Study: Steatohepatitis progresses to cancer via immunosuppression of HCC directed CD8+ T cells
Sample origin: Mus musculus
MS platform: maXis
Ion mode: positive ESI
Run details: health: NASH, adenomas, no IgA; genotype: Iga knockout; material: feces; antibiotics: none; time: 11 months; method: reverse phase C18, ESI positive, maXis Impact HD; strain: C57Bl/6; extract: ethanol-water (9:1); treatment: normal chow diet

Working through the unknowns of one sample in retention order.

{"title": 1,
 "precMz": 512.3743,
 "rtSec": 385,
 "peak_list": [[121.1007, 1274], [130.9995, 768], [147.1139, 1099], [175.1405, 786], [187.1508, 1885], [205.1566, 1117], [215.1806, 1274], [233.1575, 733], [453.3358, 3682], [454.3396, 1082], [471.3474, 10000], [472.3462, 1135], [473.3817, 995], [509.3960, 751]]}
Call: Best ion formula, uncertain: C32H50NO4+.
Annotated peaks: 471.3474 = C30H47O4+ (loss of C2H3N); 453.3358 = C30H45O3+ (loss of C2H5NO); 215.1806 = C16H23+; 121.1007 = C9H13+

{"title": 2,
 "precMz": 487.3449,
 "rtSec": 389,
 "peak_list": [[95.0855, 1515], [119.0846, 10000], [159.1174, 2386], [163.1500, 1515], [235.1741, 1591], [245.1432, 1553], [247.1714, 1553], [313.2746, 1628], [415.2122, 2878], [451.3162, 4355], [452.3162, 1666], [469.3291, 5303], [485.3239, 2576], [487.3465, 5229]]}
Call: By mass alone: 159.1174 C12H15+, 95.0855 C7H11+. Formula: undetermined. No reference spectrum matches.

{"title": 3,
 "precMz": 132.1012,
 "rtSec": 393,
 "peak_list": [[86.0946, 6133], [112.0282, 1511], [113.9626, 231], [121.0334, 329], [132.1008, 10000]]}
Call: Best ion formula, uncertain: C6H14NO2+.
